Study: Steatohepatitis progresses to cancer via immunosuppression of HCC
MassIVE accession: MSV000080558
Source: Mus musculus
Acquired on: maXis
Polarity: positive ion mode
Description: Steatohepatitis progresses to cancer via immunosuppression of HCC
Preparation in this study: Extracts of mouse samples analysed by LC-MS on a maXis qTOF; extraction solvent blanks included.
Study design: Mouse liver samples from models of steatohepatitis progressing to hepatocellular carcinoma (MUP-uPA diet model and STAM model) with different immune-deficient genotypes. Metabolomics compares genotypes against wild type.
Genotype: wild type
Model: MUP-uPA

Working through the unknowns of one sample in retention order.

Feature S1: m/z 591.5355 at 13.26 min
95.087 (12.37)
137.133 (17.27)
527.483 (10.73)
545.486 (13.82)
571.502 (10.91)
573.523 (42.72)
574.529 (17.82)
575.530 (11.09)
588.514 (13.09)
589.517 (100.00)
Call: Composition C38H71O4+; not identified further. This scan alone may not settle the call.

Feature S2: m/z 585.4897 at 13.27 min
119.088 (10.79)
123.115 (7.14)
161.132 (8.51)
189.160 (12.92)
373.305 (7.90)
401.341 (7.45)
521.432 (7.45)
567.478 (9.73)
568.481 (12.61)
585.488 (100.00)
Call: Tentative composition C38H65O4+. This scan alone may not settle the call.
Annotated peaks: m/z 123.115 C9H15+; m/z 161.132 C12H17+; m/z 373.305 C25H41O2+; m/z 401.341 C27H45O2+; m/z 521.432 C36H57O2+ (loss of C2H8O2); m/z 567.478 C38H63O3+ (loss of H2O); m/z 585.488 C38H65O4+ precursor

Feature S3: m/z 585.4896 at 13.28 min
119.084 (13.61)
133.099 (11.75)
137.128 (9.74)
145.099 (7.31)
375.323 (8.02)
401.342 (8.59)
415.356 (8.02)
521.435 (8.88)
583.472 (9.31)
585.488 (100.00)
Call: Tentative composition C38H65O4+. This scan alone may not settle the call.

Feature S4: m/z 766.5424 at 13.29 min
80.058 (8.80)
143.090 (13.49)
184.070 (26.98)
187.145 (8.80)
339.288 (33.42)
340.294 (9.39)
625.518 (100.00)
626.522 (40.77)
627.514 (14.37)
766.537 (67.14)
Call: Tentative composition C43H77NO8P+. Likely class: Glycerophospholipids.
Annotated peaks: m/z 184.070 C5H15NO4P+; m/z 187.145 C14H19+; m/z 339.288 C21H39O3+; m/z 625.518 C41H69O4+; m/z 766.537 C43H77NO8P+ precursor

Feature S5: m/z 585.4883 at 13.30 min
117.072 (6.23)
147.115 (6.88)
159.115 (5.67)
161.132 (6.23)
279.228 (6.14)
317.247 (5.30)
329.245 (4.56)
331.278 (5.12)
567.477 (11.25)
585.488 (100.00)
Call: Tentative composition C38H65O4+.
Annotated peaks: m/z 147.115 C11H15+; m/z 159.115 C12H15+; m/z 161.132 C12H17+; m/z 279.228 C18H31O2+; m/z 317.247 C21H33O2+; m/z 329.245 C22H33O2+; m/z 567.477 C38H63O3+ (loss of H2O); m/z 585.488 C38H65O4+ precursor

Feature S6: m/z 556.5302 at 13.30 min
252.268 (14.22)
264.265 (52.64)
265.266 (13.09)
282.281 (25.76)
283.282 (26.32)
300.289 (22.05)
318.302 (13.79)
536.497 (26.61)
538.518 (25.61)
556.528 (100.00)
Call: Tentatively the lipid Cer 34:0;O3 (C34H69NO4, [M+H]+).
Annotated peaks: m/z 252.268 C17H34N+; m/z 264.265 C18H34N+; m/z 300.289 C18H38NO2+; m/z 538.518 C34H68NO3+ (loss of H2O); m/z 556.528 C34H70NO4+ precursor

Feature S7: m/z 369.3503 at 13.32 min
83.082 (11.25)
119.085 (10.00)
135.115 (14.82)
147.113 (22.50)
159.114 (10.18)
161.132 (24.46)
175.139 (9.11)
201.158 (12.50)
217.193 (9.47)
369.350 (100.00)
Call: [M+H-H2O]+ of C27H46O; a weak lead is Cholesterol, CC(C)CCCC(C)C1CCC2C3CC=C4CC(O)CCC4(C)C3CCC12C or something close to it.

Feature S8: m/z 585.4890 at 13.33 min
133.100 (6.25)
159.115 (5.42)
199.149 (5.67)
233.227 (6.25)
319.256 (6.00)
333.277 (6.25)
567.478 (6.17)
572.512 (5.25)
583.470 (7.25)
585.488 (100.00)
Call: Tentative composition C38H65O4+. This scan alone may not settle the call.

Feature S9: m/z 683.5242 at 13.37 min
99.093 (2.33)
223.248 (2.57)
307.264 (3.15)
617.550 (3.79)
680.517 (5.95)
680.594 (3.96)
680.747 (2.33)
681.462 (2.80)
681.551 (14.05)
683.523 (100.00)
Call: No annotation.

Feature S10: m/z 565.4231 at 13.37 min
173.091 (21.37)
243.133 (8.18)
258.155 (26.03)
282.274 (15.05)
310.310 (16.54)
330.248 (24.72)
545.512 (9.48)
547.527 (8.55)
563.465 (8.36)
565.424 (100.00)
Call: No annotation.

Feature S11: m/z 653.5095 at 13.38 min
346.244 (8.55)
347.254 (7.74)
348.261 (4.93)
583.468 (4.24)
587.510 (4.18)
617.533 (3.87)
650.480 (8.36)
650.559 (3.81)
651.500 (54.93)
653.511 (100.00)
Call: Tentative composition C40H70NaO5+. Another ion of the same compound would help confirm this.

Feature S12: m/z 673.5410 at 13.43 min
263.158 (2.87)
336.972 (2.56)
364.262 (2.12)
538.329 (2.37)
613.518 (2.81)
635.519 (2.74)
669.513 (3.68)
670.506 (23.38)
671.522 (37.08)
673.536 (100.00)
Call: Tentative composition C42H73O6+. This scan alone may not settle the call.

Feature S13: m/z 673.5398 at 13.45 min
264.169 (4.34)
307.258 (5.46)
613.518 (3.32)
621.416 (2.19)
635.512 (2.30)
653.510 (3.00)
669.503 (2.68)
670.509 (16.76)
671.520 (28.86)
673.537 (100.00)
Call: Tentative composition C42H73O6+. This scan alone may not settle the call.

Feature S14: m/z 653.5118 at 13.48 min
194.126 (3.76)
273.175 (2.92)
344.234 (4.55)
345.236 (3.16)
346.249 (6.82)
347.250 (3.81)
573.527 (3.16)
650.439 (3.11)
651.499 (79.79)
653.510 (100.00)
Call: Tentative composition C40H70NaO5+. Another ion of the same compound would help confirm this.

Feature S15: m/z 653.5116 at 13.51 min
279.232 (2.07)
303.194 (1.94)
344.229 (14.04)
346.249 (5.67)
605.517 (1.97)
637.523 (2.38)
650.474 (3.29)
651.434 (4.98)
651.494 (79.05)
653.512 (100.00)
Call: Tentative composition C40H70NaO5+. Another ion of the same compound would help confirm this.

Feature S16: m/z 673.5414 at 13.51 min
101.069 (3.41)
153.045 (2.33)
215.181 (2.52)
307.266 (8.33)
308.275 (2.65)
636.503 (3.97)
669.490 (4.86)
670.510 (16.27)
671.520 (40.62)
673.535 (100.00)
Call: Tentative composition C42H73O6+. This scan alone may not settle the call.

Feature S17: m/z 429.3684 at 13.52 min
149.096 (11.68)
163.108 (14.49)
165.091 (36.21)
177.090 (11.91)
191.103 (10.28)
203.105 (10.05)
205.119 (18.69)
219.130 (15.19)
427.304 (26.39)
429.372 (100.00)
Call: Tentative composition C29H49O2+. This scan alone may not settle the call.

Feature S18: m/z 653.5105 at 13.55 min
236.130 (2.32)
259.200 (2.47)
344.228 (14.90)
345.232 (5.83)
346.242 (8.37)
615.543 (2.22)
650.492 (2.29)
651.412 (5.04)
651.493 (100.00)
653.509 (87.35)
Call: Tentative composition C40H70NaO5+. Another ion of the same compound would help confirm this.

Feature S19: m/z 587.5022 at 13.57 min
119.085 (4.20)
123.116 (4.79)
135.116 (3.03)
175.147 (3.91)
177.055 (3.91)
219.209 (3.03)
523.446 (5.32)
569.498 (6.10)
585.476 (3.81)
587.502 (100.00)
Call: Tentative composition C38H67O4+. This scan alone may not settle the call.

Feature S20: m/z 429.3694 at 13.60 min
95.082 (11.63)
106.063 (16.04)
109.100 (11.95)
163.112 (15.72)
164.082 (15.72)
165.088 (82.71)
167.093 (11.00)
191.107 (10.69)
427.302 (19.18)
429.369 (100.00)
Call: Tentative composition C29H49O2+.

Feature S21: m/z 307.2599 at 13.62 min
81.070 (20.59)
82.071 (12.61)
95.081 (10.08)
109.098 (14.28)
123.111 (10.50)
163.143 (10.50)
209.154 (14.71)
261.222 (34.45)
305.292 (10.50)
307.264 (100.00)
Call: Tentatively the lipid FA 18:3 ethyl ester (C20H34O2, [M+H]+).

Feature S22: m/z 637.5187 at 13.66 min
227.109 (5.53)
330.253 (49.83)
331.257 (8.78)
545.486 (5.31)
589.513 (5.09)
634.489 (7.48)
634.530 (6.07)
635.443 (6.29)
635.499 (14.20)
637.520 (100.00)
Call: Neutral losses: CH4S to 589.513.

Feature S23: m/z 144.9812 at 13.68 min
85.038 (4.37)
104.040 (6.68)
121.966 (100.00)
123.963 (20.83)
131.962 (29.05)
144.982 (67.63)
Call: Reads as inorganic or metal-containing ion.

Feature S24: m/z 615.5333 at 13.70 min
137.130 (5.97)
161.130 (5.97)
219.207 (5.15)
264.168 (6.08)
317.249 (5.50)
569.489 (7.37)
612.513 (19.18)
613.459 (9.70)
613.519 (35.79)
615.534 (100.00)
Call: Tentative composition C40H71O4+. This scan alone may not settle the call.

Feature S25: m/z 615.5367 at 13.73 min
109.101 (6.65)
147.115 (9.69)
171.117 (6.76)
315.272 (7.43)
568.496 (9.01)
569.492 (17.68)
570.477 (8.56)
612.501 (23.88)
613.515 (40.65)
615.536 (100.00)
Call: Tentative composition C40H71O4+. This scan alone may not settle the call.

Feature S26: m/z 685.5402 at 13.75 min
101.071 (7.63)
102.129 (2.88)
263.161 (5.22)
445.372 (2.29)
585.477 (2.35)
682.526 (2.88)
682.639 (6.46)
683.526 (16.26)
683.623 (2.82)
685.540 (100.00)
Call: Small ions: 101.071 C4H9N2O+.

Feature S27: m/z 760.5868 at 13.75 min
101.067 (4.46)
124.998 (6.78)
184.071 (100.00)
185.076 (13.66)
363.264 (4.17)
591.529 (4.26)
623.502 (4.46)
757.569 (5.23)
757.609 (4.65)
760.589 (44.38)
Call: Probably PC 34:1, C42H82NO8P, as [M+H]+.
Annotated peaks: m/z 124.998 C2H6O4P+; m/z 184.071 C5H15NO4P+; m/z 591.529 C38H71O4+

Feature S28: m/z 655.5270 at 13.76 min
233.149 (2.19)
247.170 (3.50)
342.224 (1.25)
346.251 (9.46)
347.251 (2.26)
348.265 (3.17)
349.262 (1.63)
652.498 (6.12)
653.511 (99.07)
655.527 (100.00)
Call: Tentative composition C42H71O5+. This scan alone may not settle the call.

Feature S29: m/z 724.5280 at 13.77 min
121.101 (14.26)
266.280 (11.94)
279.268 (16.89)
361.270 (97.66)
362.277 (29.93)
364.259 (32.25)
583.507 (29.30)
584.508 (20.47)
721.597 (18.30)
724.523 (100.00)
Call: C41H75NO7P+; most likely C41H74NO7P as [M+H]+. No structure assigned. Likely class: Glycerophospholipids.
Annotated peaks: m/z 121.101 C9H13+; m/z 266.280 C18H36N+; m/z 279.268 C19H35O+; m/z 361.270 C23H37O3+; m/z 362.277 C19H41NO3P+; m/z 583.507 C39H67O3+; m/z 584.508 C35H71NO3P+; m/z 724.523 C41H75NO7P+ precursor

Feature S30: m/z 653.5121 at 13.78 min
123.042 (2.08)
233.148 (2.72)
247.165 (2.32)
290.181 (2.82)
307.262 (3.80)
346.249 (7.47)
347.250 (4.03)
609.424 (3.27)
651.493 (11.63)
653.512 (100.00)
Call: Tentative composition C40H70NaO5+. Another ion of the same compound would help confirm this.
Annotated peaks: m/z 233.148 C13H22NaO2+; m/z 247.165 C14H24NaO2+; m/z 307.262 C20H35O2+; m/z 653.512 C40H70NaO5+ precursor

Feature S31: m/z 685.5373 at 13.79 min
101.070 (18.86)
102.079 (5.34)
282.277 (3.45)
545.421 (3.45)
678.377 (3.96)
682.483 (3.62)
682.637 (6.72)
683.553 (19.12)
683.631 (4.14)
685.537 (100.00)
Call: Small ions: 101.070 C4H9N2O+.

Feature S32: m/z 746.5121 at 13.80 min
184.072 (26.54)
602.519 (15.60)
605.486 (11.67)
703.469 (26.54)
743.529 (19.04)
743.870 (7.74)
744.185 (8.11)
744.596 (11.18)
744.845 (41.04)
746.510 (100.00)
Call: Tentative composition C41H74NNaO7P+. This scan alone may not settle the call.
Annotated peaks: m/z 605.486 C39H66NaO3+; m/z 703.469 C39H69NaO7P+ (loss of C2H5N); m/z 746.510 C41H74NNaO7P+ precursor

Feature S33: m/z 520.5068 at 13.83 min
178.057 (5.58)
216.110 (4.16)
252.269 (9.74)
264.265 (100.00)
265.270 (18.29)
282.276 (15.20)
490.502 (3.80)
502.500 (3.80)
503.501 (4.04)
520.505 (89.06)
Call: Composition C34H66NO2+; not identified further. This scan alone may not settle the call.
Annotated peaks: m/z 252.269 C17H34N+; m/z 264.265 C18H34N+; m/z 282.276 C18H36NO+; m/z 520.505 C34H66NO2+ precursor

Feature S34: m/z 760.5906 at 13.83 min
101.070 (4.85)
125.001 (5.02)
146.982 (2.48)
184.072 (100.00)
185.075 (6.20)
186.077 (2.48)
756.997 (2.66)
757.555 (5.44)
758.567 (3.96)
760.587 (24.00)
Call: Probably PC 34:1, C42H82NO8P, as [M+H]+. This scan alone may not settle the call.
Annotated peaks: m/z 184.072 C5H15NO4P+; m/z 760.587 C42H83NO8P+ precursor
